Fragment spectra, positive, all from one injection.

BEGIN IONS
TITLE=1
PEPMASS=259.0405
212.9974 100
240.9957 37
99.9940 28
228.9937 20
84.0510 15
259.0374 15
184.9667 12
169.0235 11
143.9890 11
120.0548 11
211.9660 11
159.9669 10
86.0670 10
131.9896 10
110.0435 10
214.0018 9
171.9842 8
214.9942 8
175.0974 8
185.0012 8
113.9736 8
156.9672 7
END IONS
Ion formula probably C11H13Cl2N2O+. Estimated probability 0.64. tR 89 s.
Peak assignments: m/z 259.0374 C11H13Cl2N2O+ precursor; m/z 228.9937 C9H7Cl2N2O+; m/z 212.9974 C9H7Cl2N2+; m/z 184.9667 C7H3Cl2N2+; m/z 113.9736 C4HClNO+; m/z 99.9940 C4H3ClN+

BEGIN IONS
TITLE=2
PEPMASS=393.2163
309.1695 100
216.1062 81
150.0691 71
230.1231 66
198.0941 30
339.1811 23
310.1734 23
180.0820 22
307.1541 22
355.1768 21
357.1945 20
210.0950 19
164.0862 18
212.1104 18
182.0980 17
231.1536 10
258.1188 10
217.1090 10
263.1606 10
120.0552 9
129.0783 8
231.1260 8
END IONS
Neutral losses: 2 H2O to 357.1945. Fragments with one fitting formula: 120.0552 C6H6N3+. No confident formula. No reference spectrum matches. tR 88 s.

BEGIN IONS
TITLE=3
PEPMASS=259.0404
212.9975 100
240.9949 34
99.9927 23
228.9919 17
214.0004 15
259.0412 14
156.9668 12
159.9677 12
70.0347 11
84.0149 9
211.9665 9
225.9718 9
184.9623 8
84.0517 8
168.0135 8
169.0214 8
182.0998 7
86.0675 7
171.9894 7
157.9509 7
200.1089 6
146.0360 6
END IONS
Ion formula probably C11H13Cl2N2O+. Estimated probability 0.64. tR 87 s.
Peak assignments: m/z 259.0412 C11H13Cl2N2O+ precursor; m/z 228.9919 C9H7Cl2N2O+; m/z 212.9975 C9H7Cl2N2+; m/z 146.0360 C6H9ClNO+

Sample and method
Organism or sample type: Cortinarius caperatus
Acquired on: impact HD
Setting: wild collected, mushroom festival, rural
Extract: methanol
Material: mushroom fruiting body tissue
Study: Mount Pisgah Mushrooms 2019 Samples
